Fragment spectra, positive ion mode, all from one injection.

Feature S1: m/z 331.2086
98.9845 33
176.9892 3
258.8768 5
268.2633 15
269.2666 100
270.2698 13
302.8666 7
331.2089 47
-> The ion is C15H32NaO6+. Another ion of the same compound would help confirm this. Some main peaks are unassigned, so the spectrum may be mixed. RT 366 s.

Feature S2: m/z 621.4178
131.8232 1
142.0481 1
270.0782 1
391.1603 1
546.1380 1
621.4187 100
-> The ion is C30H62NaO11+. Another ion of the same compound would help confirm this. RT 367 s.

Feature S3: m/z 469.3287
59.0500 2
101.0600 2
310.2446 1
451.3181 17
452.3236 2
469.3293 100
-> C28H46NaO4+; most likely C28H46O4 as [M+Na]+. No structure assigned. RT 370 s.
Peak formulas, by exact mass: 469.3293 C28H46NaO4+ precursor; 451.3181 C28H44NaO3+ (H2O lost); 101.0600 C5H9O2+; 59.0500 C3H7O+

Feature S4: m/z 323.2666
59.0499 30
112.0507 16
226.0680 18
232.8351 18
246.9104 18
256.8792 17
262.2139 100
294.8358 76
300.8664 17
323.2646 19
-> Ion formula probably C17H36N2NaO2+. RT 371 s.

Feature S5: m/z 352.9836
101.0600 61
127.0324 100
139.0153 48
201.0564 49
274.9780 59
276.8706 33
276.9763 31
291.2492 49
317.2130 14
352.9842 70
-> Low-mass fragments fit 101.0600 C5H9O2+. RT 372 s.

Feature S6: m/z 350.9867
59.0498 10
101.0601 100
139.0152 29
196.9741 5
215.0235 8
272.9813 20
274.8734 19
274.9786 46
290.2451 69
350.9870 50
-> Low-mass fragments fit 101.0601 C5H9O2+, 59.0498 C3H7O+. RT 373 s.

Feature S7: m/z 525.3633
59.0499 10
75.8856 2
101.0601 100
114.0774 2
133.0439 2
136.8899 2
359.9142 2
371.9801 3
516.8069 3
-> Ion formula probably C26H53O10+. RT 374 s.
Chance of each structure for C26H52O10 [M+H]+: 0.21 CC(=O)OCCCOCCCOCCCOCCCOCCCOCCCOCCCOCCCO; 0.06 CCCCCCCOCCOCCOCCOCCOCCOCCOCCOCCC(=O)OCC; 0.73 something else
Peak formulas, by exact mass: 101.0601 C5H9O2+; 59.0499 C3H7O+

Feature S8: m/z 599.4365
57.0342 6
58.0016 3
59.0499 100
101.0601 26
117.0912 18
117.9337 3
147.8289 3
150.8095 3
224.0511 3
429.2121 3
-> [M+H]+ of C30H62O11; a weak lead is CC(O)COC(C)COC(C)COC(C)COC(C)COCC(C)OCC(C)OCC(C)OCC(C)OCC(C)O or something close to it. Class: Organooxygen compounds. RT 374 s.
Chance of each structure for C30H62O11 [M+H]+: 0.30 PPG (10), CC(O)COC(C)COC(C)COC(C)COC(C)COC(C)COC(C)COC(C)COC(C)COC(C)CO; 0.13 CC(O)COC(C)COC(C)COC(C)COC(C)COCC(C)OCC(C)OCC(C)OCC(C)OCC(C)O; 0.57 something else
Peak formulas, by exact mass: 117.0912 C6H13O2+; 101.0601 C5H9O2+; 59.0499 C3H7O+; 57.0342 C3H5O+

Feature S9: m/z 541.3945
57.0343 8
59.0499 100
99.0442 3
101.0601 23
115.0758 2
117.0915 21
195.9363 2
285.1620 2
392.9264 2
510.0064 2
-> [M+H]+ of C27H56O10, probably PPG (9), CC(O)COC(C)COC(C)COC(C)COC(C)COC(C)COC(C)COC(C)COC(C)CO. Class: Organooxygen compounds. RT 375 s.
Chance of each structure for C27H56O10 [M+H]+: 0.71 PPG (9), CC(O)COC(C)COC(C)COC(C)COC(C)COC(C)COC(C)COC(C)COC(C)CO; 0.29 something else
Peak formulas, by exact mass: 117.0915 C6H13O2+; 101.0601 C5H9O2+; 59.0499 C3H7O+; 57.0343 C3H5O+

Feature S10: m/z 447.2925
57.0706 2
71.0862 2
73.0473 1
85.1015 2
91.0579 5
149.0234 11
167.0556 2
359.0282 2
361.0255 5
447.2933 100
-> The ion is C21H44NaO8+. Another ion of the same compound would help confirm this. RT 377 s.

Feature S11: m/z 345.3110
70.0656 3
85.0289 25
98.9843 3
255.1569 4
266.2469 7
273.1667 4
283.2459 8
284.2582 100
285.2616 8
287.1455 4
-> Candidate ion formulas, none certain: C19H41N2O3+ (score 0.53, explains 48%). If right, neutral C19H40N2O3, [M+H]+. Under C19H41N2O3+: main product ions: 284.2582 C17H34NO2+, 85.0289 C4H5O2+. RT 380 s.

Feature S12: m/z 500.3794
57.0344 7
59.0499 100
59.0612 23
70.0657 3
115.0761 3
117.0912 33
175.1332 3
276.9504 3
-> [M+NH4]+ of C24H50O9, probably PPG (8), CC(O)COC(C)COC(C)COC(C)COC(C)COC(C)COC(C)COC(C)CO. Class: Organooxygen compounds. RT 385 s.
Chance of each structure for C24H50O9 [M+NH4]+: 0.70 PPG (8), CC(O)COC(C)COC(C)COC(C)COC(C)COC(C)COC(C)COC(C)CO; 0.06 CC(O)COC(C)COC(C)COC(C)COCC(C)OCC(C)OCC(C)OCC(C)O; 0.24 something else
Peak formulas, by exact mass: 117.0912 C6H13O2+; 59.0499 C3H7O+; 57.0344 C3H5O+

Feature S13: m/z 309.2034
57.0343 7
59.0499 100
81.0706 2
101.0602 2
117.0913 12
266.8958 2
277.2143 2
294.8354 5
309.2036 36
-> Ion formula probably C16H30NaO4+. This spectrum alone may not be enough to confirm it. RT 387 s.
Chance of each structure for C16H30O4 [M+Na]+: 0.24 3-butanoyloxydodecanoic acid, CCCCCCCCCC(CC(=O)O)OC(=O)CCC; 0.76 something else
Peak formulas, by exact mass: 309.2036 C16H30NaO4+ precursor; 117.0913 C6H13O2+; 59.0499 C3H7O+; 57.0343 C3H5O+

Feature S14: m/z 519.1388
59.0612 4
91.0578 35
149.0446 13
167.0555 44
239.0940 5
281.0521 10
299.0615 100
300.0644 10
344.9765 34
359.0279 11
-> Reads as siloxane background ion. RT 389 s.

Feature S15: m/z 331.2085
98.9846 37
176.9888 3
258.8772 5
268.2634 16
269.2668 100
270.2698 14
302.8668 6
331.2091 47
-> The ion is C15H32NaO6+. Another ion of the same compound would help confirm this. Some main peaks are unassigned, so the spectrum may be mixed. RT 389 s.

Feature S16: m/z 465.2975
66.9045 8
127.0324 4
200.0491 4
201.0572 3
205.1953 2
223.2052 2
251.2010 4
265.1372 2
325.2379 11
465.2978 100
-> The ion is C28H42NaO4+. Another ion of the same compound would help confirm this. RT 389 s.

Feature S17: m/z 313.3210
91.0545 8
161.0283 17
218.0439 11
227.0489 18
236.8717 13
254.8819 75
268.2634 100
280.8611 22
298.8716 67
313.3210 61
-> [M+H]+ of C19H40N2O; a weak lead is N-[3-(dimethylamino)propyl]tetradecanamide, CCCCCCCCCCCCCC(=O)NCCCN(C)C or something close to it. Some main peaks are unassigned, so the spectrum may be mixed. RT 392 s.

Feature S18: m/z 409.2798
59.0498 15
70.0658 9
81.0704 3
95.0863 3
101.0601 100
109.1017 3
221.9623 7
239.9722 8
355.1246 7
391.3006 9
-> The ion is C20H41O8+. A better scan would help confirm this. RT 401 s.
Chance of each structure for C20H40O8 [M+H]+: 0.09 CC(=O)OCC(C)OCC(C)OCC(C)OCC(C)OCC(C)OCC(C)O (in silico); 0.06 CC(=O)OC(C)COC(C)COC(C)COC(C)COC(C)COC(C)CO (in silico); 0.85 something else
Peak formulas, by exact mass: 101.0601 C5H9O2+; 59.0498 C3H7O+

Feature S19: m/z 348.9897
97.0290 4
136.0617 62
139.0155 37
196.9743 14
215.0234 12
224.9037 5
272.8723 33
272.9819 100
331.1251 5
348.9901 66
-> [M+Na]+ of C9H18Cl3O4P; best candidate, uncertain: Tris(1-chloro-2-propyl)phosphate, CC(CCl)OP(=O)(OC(C)CCl)OC(C)CCl. RT 401 s.

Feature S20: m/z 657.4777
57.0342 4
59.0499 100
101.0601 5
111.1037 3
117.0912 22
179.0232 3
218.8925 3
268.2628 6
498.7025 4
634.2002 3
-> [M+H]+ of C33H68O12; a weak lead is PPG (11), CC(O)COC(C)COC(C)COC(C)COC(C)COC(C)COC(C)COC(C)COC(C)COC(C)COC(C)CO or something close to it. This spectrum alone may not be enough to confirm it. RT 405 s.
Chance of each structure for C33H68O12 [M+H]+: 0.43 PPG (11), CC(O)COC(C)COC(C)COC(C)COC(C)COC(C)COC(C)COC(C)COC(C)COC(C)COC(C)CO; 0.57 something else
Peak formulas, by exact mass: 117.0912 C6H13O2+; 101.0601 C5H9O2+; 59.0499 C3H7O+

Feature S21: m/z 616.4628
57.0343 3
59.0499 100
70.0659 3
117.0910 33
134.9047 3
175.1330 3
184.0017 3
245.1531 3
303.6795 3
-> [M+NH4]+ of C30H62O11; best candidate, uncertain: PPG (10), CC(O)COC(C)COC(C)COC(C)COC(C)COC(C)COC(C)COC(C)COC(C)COC(C)CO. RT 407 s.
Chance of each structure for C30H62O11 [M+NH4]+: 0.58 PPG (10), CC(O)COC(C)COC(C)COC(C)COC(C)COC(C)COC(C)COC(C)COC(C)COC(C)CO; 0.06 CC(O)COC(C)COC(C)COC(C)COC(C)COCC(C)OCC(C)OCC(C)OCC(C)OCC(C)O; 0.36 something else
Peak formulas, by exact mass: 117.0910 C6H13O2+; 59.0499 C3H7O+

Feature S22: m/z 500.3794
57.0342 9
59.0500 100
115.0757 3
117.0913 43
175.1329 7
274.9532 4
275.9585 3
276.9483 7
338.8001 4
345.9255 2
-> [M+NH4]+ of C24H50O9, probably PPG (8), CC(O)COC(C)COC(C)COC(C)COC(C)COC(C)COC(C)COC(C)CO. Class: Organooxygen compounds. RT 408 s.
Chance of each structure for C24H50O9 [M+NH4]+: 0.71 PPG (8), CC(O)COC(C)COC(C)COC(C)COC(C)COC(C)COC(C)COC(C)CO; 0.06 CC(O)COC(C)COC(C)COC(C)COCC(C)OCC(C)OCC(C)OCC(C)O; 0.23 something else
Peak formulas, by exact mass: 175.1329 C9H19O3+; 117.0913 C6H13O2+; 59.0500 C3H7O+; 57.0342 C3H5O+

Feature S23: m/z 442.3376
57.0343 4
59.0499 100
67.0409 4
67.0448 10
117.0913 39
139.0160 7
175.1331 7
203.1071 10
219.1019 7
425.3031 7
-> [M+NH4]+ of C21H44O8, probably PPG (7), CC(O)COC(C)COC(C)COC(C)COC(C)COC(C)COC(C)CO. Class: Organooxygen compounds. RT 411 s.
Chance of each structure for C21H44O8 [M+NH4]+: 0.82 PPG (7), CC(O)COC(C)COC(C)COC(C)COC(C)COC(C)COC(C)CO; 0.03 CC(O)COCC(C)OCC(C)OCC(C)OCC(C)OCC(C)OCC(C)O; 0.15 something else
Peak formulas, by exact mass: 203.1071 C13H15O2+; 175.1331 C9H19O3+; 117.0913 C6H13O2+; 59.0499 C3H7O+

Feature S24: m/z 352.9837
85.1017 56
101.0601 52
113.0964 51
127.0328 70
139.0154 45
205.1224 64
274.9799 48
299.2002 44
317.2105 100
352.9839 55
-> Low-mass fragments fit 113.0964 C7H13O+, 101.0601 C5H9O2+, 85.1017 C6H13+. RT 412 s.

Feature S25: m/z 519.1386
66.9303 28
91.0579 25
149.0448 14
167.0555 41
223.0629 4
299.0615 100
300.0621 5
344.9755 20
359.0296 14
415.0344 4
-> Reads as siloxane background ion. RT 414 s.

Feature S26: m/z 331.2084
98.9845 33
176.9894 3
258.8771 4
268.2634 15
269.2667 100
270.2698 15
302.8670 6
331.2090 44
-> The ion is C15H32NaO6+. Another ion of the same compound would help confirm this. Some main peaks are unassigned, so the spectrum may be mixed. RT 416 s.

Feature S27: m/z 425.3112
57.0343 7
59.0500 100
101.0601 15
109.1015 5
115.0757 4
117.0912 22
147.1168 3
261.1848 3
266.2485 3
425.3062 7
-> [M+H]+ of C21H44O8, probably PPG (7), CC(O)COC(C)COC(C)COC(C)COC(C)COC(C)COC(C)CO. Class: Organooxygen compounds. RT 416 s.
Chance of each structure for C21H44O8 [M+H]+: 0.72 PPG (7), CC(O)COC(C)COC(C)COC(C)COC(C)COC(C)COC(C)CO; 0.28 something else
Peak formulas, by exact mass: 117.0912 C6H13O2+; 109.1015 C8H13+; 101.0601 C5H9O2+; 59.0500 C3H7O+; 57.0343 C3H5O+

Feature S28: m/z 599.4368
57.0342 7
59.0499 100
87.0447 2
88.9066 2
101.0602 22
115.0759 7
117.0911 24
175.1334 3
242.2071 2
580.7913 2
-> [M+H]+ of C30H62O11; a weak lead is CC(O)COC(C)COC(C)COC(C)COC(C)COCC(C)OCC(C)OCC(C)OCC(C)OCC(C)O or something close to it. Class: Organooxygen compounds. RT 417 s.
Chance of each structure for C30H62O11 [M+H]+: 0.30 PPG (10), CC(O)COC(C)COC(C)COC(C)COC(C)COC(C)COC(C)COC(C)COC(C)COC(C)CO; 0.13 CC(O)COC(C)COC(C)COC(C)COC(C)COCC(C)OCC(C)OCC(C)OCC(C)OCC(C)O; 0.57 something else
Peak formulas, by exact mass: 117.0911 C6H13O2+; 115.0759 C6H11O2+; 101.0602 C5H9O2+; 59.0499 C3H7O+; 57.0342 C3H5O+

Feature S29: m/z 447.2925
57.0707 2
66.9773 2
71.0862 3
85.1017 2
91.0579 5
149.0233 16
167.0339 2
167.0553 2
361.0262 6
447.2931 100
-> The ion is C21H44NaO8+. Another ion of the same compound would help confirm this. RT 421 s.

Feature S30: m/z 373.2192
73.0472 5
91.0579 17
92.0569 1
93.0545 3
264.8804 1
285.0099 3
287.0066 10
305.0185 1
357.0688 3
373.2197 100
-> Low-mass fragments fit 93.0545 C3H9O3+. RT 425 s.

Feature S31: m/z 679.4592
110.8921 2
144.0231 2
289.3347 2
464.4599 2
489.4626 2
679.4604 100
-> The ion is C33H68NaO12+. Another ion of the same compound would help confirm this. RT 428 s.

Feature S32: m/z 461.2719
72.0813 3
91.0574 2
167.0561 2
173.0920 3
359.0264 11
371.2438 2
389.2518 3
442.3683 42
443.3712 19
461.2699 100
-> Reads as siloxane background ion. A better scan would help confirm this. RT 428 s.

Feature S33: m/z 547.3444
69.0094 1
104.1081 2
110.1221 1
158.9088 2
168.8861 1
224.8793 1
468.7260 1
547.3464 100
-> Ion formula probably C26H52NaO10+. Another ion of the same compound would help confirm this. RT 433 s.

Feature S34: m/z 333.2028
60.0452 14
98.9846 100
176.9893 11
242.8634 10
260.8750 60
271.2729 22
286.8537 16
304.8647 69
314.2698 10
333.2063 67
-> Low-mass fragments fit 60.0452 C2H6NO+. RT 436 s.

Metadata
Sample origin: Bathymodiolus azoricus
MS platform: Q Exactive
Preparation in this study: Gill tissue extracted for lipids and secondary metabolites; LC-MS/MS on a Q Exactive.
Sample: material: gill tissue
Study: Bathymodiolus comp
MassIVE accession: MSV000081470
